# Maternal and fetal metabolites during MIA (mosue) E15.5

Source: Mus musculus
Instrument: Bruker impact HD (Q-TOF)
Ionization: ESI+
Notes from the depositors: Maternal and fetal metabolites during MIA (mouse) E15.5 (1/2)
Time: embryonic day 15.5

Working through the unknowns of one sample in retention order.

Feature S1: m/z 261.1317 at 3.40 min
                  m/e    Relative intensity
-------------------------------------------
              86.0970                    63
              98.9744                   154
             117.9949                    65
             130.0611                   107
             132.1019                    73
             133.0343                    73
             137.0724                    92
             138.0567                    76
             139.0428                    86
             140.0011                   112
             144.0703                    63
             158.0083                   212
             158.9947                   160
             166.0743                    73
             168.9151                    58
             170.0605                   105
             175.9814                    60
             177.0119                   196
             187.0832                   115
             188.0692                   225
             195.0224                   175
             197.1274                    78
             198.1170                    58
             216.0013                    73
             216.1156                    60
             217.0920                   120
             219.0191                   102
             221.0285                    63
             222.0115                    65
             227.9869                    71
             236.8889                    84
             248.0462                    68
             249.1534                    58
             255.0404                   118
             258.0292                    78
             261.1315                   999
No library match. Formula: undetermined. Low-mass fragments fit 132.1019 C6H14NO2+, 86.0970 C5H12N+.

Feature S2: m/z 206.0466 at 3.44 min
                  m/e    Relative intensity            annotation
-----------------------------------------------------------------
              78.9998                    28
              86.0047                   155             C3H4NS+
              87.0072                    49
              87.0440                    31
             102.0525                    25
             120.0760                    23
             130.0594                    28
             131.9857                    62
             132.0107                   999 C4H6NO2S+ (C3H6O2 lost)
             133.0052                    32
             138.0636                    25
             144.0828                    36
             145.0045                    35
             146.0588                    41
             147.0992                    33
             151.0611                    32
             160.0403                   331 C6H10NO2S+ (CH2O2 lost)
             163.9755                    28
             164.0346                    31
             172.0587                    38
             177.0065                    35
             179.0188                    32
             181.0629                    33
             182.9926                    27
             188.0432                    33
             188.0696                   120
             189.0717                    35
             206.0458                   740 C7H12NO4S+ (precursor)
C7H12NO4S+; most likely C7H11NO4S as [M+H]+. No structure assigned. Class: Carboxylic acids and derivatives.
Possible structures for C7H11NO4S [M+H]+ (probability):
  2-ethoxycarbonyl-1,3-thiazolidine-4-carboxylic acid, CCOC(=O)C1NC(C(=O)O)CS1, p=18%
  CC(C(=O)O)C1NC(C(=O)O)CS1 (in silico), p=9%
  other, p=73%

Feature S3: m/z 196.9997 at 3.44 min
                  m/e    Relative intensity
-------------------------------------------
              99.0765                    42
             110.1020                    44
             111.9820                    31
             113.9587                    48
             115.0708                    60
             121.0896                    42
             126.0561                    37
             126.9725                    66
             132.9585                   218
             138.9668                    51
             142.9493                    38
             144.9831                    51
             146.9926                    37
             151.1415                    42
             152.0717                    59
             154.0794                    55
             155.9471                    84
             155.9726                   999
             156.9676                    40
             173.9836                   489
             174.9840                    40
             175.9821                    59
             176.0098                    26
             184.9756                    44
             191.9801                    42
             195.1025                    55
Likely inorganic or metal-containing ion.

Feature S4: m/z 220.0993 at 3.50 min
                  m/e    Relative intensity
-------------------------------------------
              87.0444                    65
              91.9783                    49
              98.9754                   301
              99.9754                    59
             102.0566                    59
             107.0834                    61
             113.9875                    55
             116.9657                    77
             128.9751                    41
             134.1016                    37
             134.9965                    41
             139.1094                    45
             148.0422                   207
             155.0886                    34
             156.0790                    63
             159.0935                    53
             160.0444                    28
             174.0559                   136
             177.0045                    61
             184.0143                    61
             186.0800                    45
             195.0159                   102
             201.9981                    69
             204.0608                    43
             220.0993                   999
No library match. Candidate ion formulas, none certain: C9H18NO3S+ (41% of fragment height). Neutral losses: C2H6O to 174.0559. Low-mass fragments fit 87.0444 C4H7O2+.

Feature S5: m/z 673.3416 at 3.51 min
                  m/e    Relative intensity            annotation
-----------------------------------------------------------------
             126.0533                   104            C6H8NO2+
             127.0863                    86           C6H11N2O+
             144.0634                    96           C6H10NO3+
             147.0927                    61
             155.0798                   171          C7H11N2O2+
             164.0566                    51
             166.1003                    44
             169.0593                    58           C7H9N2O3+
             196.1426                    43          C10H18N3O+
             204.0868                    75           C9H10N5O+
             214.9431                    54
             217.1168                   999
             218.1183                    43
             226.1527                    48         C11H20N3O2+
             254.1512                   159           C17H20NO+
             255.1488                    47          C16H19N2O+
             309.1521                    48
             316.1930                    71         C13H26N5O4+
             335.1457                    44
             346.8780                    46
             351.1977                    75
             404.2018                    43
             447.9088                    44
             470.2081                    43
             470.2575                   185         C21H36N5O7+
             471.2984                    42         C19H43N4O9+
             483.0992                    48
             490.1511                    52
             562.6893                    44
             589.9100                    43
             650.8260                    43
             660.7203                    50
             665.2679                    43
             670.2878                    52
             670.3333                    43
             673.3407                   901 C29H49N6O12+ (precursor)
C29H49N6O12+; most likely C29H48N6O12 as [M+H]+. No structure assigned. Class: Polypeptides. This scan alone may not settle the call.
Possible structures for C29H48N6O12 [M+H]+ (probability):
  CC(=O)NC1C(OC(C)C(NC(=O)C2CCCN2C(=O)C(NC(=O)C2CCCN2C(=O)CN)C(C)C)C(=O)O)OC(CO)C(O)C1O (in silico), p=12%
  other, p=88%

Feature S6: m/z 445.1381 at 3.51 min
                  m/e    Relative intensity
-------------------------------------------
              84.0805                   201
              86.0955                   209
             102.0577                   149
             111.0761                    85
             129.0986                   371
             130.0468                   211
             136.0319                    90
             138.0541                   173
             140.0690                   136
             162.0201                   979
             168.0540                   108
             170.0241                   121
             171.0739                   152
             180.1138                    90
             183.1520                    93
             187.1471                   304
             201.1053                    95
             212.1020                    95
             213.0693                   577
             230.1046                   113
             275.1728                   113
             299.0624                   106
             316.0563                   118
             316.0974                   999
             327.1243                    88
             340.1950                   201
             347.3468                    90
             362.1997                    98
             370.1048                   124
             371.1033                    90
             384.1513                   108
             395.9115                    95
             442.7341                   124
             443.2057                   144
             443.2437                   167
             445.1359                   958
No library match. Formula: undetermined. Neutral losses: C2H5NO2 to 370.1048. Low-mass fragments fit 86.0955 C5H12N+, 84.0805 C5H10N+.

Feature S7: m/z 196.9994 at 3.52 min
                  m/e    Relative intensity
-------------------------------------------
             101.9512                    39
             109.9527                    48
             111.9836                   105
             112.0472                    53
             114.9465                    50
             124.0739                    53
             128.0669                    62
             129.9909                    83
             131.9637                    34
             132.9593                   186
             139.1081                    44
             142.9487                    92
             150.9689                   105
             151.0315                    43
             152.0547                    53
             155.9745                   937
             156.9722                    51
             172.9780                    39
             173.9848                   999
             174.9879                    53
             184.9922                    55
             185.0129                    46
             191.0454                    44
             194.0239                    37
Likely inorganic or metal-containing ion.

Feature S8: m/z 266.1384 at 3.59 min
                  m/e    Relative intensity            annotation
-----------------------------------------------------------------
              84.0825                    28
              85.0274                   489             C4H5O2+
              86.0296                    24
             120.0807                    59             C8H10N+
             122.0896                    27
             125.0292                    30
             126.0553                    33            C6H8NO2+
             128.1086                    22
             130.0489                    76            C5H8NO3+
             159.0892                    33
             162.0600                    42
             166.0588                    28
             166.0873                   339
             167.0788                    37
             181.1533                    28
             184.0294                    48
             185.9738                    21
             202.1189                    39
             205.0238                    37
             207.0643                   242 C11H11O4+ (C3H9N lost)
             208.0662                    34
             226.0609                    39
             231.1092                    39
             239.0789                    33
             250.9606                    42
             259.9666                    34
             263.0206                    42
             264.1392                    28
             266.1373                   999 C14H20NO4+ (precursor)
Ion formula probably C14H20NO4+.

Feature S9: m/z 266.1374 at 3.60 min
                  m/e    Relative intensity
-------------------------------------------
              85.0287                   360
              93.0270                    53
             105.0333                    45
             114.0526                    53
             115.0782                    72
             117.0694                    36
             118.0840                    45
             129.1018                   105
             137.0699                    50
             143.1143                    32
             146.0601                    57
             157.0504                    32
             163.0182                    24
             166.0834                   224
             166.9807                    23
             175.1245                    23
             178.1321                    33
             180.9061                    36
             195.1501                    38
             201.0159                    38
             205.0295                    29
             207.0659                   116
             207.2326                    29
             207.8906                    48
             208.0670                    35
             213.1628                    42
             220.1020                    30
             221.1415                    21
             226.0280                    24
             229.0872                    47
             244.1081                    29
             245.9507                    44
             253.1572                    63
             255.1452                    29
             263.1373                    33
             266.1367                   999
Ion formula probably C14H20NO4+.

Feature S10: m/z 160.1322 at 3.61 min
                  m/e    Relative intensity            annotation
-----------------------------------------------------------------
              86.0947                   248 C5H12N+ (C3H6O2 lost)
              98.9744                   290
             110.9783                    35
             114.1268                   810 C7H16N+ (CH2O2 lost)
             116.9837                   253
             117.0657                    26
             118.9469                    72
             132.0948                    70
             134.9981                   117
             136.9254                    40
             137.9627                    42
             141.0896                    37
             141.9575                    44
             158.0366                    33
             160.1315                   999 C8H18NO2+ (precursor)
Composition C8H18NO2+; not identified further. This scan alone may not settle the call.

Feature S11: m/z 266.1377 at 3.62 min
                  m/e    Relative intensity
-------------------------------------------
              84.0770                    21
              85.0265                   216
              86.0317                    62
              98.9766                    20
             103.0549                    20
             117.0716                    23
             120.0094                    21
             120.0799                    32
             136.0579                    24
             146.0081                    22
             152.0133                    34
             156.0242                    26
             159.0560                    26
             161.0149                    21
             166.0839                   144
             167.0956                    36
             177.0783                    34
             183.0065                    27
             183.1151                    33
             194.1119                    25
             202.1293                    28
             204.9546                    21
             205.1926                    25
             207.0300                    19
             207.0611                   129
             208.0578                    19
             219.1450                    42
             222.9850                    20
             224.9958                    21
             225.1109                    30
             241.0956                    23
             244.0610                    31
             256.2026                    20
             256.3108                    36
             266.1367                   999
Ion formula probably C14H20NO4+.

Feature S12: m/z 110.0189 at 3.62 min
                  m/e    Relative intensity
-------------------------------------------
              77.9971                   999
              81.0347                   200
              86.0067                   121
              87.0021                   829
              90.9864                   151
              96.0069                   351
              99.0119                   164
Likely magnesium adduct ion: MgC2H7O2Na+.

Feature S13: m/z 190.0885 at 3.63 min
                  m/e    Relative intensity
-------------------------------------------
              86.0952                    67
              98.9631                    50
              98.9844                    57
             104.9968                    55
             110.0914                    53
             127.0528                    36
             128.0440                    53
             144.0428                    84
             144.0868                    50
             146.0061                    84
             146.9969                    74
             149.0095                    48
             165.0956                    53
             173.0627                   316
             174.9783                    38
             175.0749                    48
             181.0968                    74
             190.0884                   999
Ion formula probably C8H16NO2S+.

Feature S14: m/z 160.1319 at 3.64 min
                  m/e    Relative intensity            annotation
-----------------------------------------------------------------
              86.0953                   615 C5H12N+ (C3H6O2 lost)
              98.9758                   275
             102.9416                    27
             113.9609                    34
             114.1298                    45
             115.0759                    32
             116.9839                    26
             117.9593                    58
             129.0712                    38
             141.9527                    29
             153.0084                    29
             160.1308                   999 C8H18NO2+ (precursor)
Composition C8H18NO2+; not identified further. This scan alone may not settle the call.

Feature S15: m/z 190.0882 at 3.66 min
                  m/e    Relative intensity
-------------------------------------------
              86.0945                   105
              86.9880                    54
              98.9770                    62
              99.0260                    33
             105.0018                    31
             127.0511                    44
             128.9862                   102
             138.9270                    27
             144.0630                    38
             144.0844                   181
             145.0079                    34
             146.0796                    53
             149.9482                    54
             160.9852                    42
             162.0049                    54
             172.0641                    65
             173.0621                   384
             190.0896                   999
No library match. Formula: undetermined. Low-mass fragments fit 86.0945 C5H12N+.
